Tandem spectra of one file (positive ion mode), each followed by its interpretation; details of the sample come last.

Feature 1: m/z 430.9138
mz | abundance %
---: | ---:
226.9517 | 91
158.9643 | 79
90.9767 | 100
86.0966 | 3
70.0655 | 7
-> Reads as salt cluster ion (C6H6O12Na7+). (p = 0.84). Eluted at 0.6 min.

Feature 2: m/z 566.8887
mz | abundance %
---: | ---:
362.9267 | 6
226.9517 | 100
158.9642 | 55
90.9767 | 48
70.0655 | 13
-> Reads as inorganic or metal-containing ion. (p = 0.80). Eluted at 0.6 min.

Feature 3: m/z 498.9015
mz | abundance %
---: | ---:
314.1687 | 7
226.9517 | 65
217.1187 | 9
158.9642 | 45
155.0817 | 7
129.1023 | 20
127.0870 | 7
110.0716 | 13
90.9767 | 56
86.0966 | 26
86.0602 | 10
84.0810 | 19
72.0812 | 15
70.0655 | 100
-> Reads as salt cluster ion (C7H3O10F6Na6+). A better scan would help confirm this. (p = 0.94). Eluted at 0.6 min.

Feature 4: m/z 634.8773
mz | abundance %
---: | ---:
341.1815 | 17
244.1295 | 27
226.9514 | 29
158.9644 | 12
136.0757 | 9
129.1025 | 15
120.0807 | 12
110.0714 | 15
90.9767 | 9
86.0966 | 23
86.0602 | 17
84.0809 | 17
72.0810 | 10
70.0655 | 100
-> Reads as inorganic or metal-containing ion. A better scan would help confirm this. (p = 0.78). Eluted at 0.6 min.

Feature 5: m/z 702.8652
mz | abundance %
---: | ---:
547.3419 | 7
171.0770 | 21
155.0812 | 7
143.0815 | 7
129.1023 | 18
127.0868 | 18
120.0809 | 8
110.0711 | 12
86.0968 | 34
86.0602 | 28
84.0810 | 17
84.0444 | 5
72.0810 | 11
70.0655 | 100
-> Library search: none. Formula: undetermined. Eluted at 0.6 min.

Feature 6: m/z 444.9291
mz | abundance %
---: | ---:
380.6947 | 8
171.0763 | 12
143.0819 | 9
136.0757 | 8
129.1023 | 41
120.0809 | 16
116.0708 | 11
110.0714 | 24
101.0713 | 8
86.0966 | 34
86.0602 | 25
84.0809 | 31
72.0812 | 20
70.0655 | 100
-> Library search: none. Formula: undetermined. Eluted at 0.6 min.

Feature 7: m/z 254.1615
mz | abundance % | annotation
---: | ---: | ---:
254.1613 | 100 | C11H20N5O2+ (precursor)
237.1348 | 5 | C11H17N4O2+ (loss of NH3)
195.1129 | 80 | C10H15N2O2+ (loss of CH5N3)
194.1289 | 14 | C10H16N3O+ (loss of CH4N2O)
167.1180 | 5 | C9H15N2O+ (loss of C2H5N3O)
70.0655 | 4 | C4H8N+ (loss of C7H12N4O2)
-> Tentatively Verpacamide A, NC(N)=NCCCC1NC(=O)C2CCCN2C1=O or a related isomer (C11H19N5O2, [M+H]+). Likely class: Carboxylic acids and derivatives. (p = 0.60). Eluted at 0.7 min.
Ranked candidates for C11H19N5O2 [M+H]+: Verpacamide A, NC(N)=NCCCC1NC(=O)C2CCCN2C1=O, p=0.60; none of these, p=0.40

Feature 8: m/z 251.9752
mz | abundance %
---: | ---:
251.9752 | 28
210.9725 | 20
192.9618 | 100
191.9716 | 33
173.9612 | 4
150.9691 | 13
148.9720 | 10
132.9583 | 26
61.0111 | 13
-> Reads as inorganic or metal-containing ion. (p = 0.80). Eluted at 0.7 min.

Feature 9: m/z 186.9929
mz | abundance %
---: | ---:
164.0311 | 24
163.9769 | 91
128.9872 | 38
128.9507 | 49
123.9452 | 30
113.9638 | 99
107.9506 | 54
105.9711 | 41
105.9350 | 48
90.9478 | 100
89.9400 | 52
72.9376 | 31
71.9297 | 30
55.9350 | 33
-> Reads as inorganic or metal-containing ion. (p = 0.80). Eluted at 0.7 min.

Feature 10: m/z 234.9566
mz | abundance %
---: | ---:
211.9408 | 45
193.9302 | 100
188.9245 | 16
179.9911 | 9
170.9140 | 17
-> Reads as inorganic or metal-containing ion. (p = 0.80). Eluted at 0.7 min.

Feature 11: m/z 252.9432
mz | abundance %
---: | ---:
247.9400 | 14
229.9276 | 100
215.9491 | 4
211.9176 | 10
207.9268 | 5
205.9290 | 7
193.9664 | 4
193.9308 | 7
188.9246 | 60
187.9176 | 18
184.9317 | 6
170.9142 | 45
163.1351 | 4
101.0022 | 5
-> Reads as inorganic or metal-containing ion. (p = 0.80). Eluted at 0.7 min.

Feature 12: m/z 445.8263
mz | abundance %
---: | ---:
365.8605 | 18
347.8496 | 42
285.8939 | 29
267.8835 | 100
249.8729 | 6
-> Reads as inorganic or metal-containing ion. (p = 0.80). Eluted at 0.7 min.

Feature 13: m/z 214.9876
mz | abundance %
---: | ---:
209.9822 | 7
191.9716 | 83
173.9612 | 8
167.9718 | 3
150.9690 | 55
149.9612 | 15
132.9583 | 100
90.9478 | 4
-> Reads as inorganic or metal-containing ion. (p = 0.80). Eluted at 0.9 min.

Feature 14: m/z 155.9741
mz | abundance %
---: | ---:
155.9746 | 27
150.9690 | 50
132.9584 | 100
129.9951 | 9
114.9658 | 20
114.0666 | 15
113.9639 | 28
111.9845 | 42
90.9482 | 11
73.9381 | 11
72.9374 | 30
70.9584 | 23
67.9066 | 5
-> Reads as inorganic or metal-containing ion. (p = 0.80). Eluted at 1.0 min.

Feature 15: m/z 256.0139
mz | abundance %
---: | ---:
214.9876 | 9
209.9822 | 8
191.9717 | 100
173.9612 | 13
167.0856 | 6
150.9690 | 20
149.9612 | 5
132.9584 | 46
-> Reads as inorganic or metal-containing ion. (p = 0.80). Eluted at 1.1 min.

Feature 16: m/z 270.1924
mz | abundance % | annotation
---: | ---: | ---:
270.1927 | 100 | C12H24N5O2+ (precursor)
253.1658 | 14 | C12H21N4O2+ (loss of NH3)
228.9400 | 4 | 
227.9373 | 3 | 
211.1649 | 3 | 
211.1443 | 70 | C11H19N2O2+ (loss of CH5N3)
210.1607 | 4 | C11H20N3O+ (loss of CH4N2O)
183.1495 | 20 | C10H19N2O+ (loss of C2H5N3O)
98.0601 | 4 | C5H8NO+ (loss of C7H16N4O)
86.0965 | 3 | C5H12N+ (loss of C7H12N4O2)
70.0655 | 7 | C4H8N+
60.0561 | 3 | 
-> Tentatively cyclo(L-Leu-Arg), CC(C)CC1NC(=O)C(CCCNC(=N)N)NC1=O or a related isomer (C12H23N5O2, [M+H]+). Likely class: Carboxylic acids and derivatives. (p = 0.52). Eluted at 1.1 min.
Ranked candidates for C12H23N5O2 [M+H]+: cyclo(L-Leu-Arg), CC(C)CC1NC(=O)C(CCCNC(=N)N)NC1=O, p=0.38; CCC(C)C1NC(=O)C(CCCNC(=N)N)NC1=O (in silico), p=0.07; none of these, p=0.55

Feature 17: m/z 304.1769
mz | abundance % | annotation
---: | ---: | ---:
304.1770 | 100 | C15H22N5O2+ (precursor)
287.1510 | 14 | C15H19N4O2+ (loss of NH3)
245.1286 | 80 | C14H17N2O2+ (loss of CH5N3)
244.1451 | 5 | C14H18N3O+ (loss of CH4N2O)
217.1338 | 24 | C13H17N2O+ (loss of C2H5N3O)
216.1492 | 3 | 
200.1069 | 5 | C13H14NO+ (loss of C2H8N4O)
120.0807 | 6 | C8H10N+ (loss of C7H12N4O2)
110.0714 | 3 | 
98.0601 | 5 | C5H8NO+
70.0654 | 5 | C4H8N+
-> Likely N=C(N)NCCCC1NC(=O)C(Cc2ccccc2)NC1=O or a close isomer (C15H21N5O2, [M+H]+). Likely class: Carboxylic acids and derivatives. (p = 0.74). Eluted at 1.2 min.
Ranked candidates for C15H21N5O2 [M+H]+: N=C(N)NCCCC1NC(=O)C(Cc2ccccc2)NC1=O, p=0.74; none of these, p=0.26

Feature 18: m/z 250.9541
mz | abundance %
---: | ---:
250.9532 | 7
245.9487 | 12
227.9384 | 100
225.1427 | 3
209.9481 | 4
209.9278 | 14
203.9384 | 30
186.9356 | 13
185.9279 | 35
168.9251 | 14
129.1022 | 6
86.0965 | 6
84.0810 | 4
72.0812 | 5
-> Reads as inorganic or metal-containing ion. (p = 0.80). Eluted at 1.2 min.

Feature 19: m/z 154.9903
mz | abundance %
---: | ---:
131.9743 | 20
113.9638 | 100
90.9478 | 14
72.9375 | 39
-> Reads as inorganic or metal-containing ion. (p = 0.80). Eluted at 1.3 min.

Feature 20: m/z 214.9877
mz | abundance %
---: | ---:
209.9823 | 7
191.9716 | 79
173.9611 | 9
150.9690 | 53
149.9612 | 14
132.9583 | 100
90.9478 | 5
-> Reads as inorganic or metal-containing ion. (p = 0.80). Eluted at 1.3 min.

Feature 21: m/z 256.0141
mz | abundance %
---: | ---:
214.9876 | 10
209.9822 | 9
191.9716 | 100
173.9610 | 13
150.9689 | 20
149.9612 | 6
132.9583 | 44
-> Reads as inorganic or metal-containing ion. (p = 0.80). Eluted at 1.6 min.

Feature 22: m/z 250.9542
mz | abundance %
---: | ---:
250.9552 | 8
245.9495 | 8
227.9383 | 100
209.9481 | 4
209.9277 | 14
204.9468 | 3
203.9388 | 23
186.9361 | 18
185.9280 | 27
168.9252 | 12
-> Reads as inorganic or metal-containing ion. (p = 0.80). Eluted at 1.7 min.

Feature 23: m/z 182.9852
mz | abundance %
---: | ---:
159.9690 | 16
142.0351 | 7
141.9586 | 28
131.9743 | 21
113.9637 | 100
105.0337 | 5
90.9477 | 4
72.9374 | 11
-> Reads as inorganic or metal-containing ion. (p = 0.80). Eluted at 1.8 min.

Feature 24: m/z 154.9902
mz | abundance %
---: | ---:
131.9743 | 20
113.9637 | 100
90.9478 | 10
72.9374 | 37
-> Reads as inorganic or metal-containing ion. (p = 0.80). Eluted at 1.8 min.

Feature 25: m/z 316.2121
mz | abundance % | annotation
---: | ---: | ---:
316.2121 | 59 | C16H30NO5+ (precursor)
128.1071 | 4 | C7H14NO+ (loss of C9H16O4)
123.1167 | 23 | C9H15+ (loss of C7H15NO5)
115.0391 | 3 | 
102.0914 | 100 | C5H12NO+
84.0810 | 4 | C5H10N+
81.0701 | 5 | C6H9+
62.0604 | 7 | C2H8NO+
-> C16H30NO5+; most likely C16H29NO5 as [M+H]+. No structure assigned. Likely class: Fatty Acyls. (p = 0.90). Eluted at 1.9 min.
Ranked candidates for C16H29NO5 [M+H]+: COC(=O)CCC(=O)OCCN1C(C)(C)CC(O)CC1(C)C, p=0.11; CC1(C)CC(OC(=O)CCCC(=O)O)CC(C)(C)N1CCO (in silico), p=0.03; COC(=O)CCC(=O)OC1CC(C)(C)N(CCO)C(C)(C)C1 (in silico), p=0.03; none of these, p=0.83

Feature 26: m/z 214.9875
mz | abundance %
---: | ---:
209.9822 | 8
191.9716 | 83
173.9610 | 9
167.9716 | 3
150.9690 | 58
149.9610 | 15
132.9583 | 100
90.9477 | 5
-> Reads as inorganic or metal-containing ion. (p = 0.80). Eluted at 1.9 min.

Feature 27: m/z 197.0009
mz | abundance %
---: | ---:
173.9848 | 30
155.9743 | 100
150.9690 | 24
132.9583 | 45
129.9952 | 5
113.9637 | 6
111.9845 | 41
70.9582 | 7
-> Reads as inorganic or metal-containing ion. (p = 0.80). Eluted at 2.0 min.

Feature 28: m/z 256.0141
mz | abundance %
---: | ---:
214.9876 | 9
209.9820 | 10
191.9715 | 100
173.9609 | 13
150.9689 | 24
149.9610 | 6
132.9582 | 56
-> Reads as inorganic or metal-containing ion. (p = 0.80). Eluted at 2.1 min.

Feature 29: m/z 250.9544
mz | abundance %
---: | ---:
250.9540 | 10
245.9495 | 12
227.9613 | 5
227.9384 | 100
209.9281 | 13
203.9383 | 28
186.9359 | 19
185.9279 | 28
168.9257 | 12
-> Reads as inorganic or metal-containing ion. (p = 0.80). Eluted at 2.3 min.

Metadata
Species: Eggerthella sp
Acquired on: Q Exactive
Extract: methanol-water 1:1
Method: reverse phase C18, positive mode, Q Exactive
Setting: anaerobic
Medium: PBS 1x enriched with chemical compounds
Time: 72 h
Material: bacterial culture
Study: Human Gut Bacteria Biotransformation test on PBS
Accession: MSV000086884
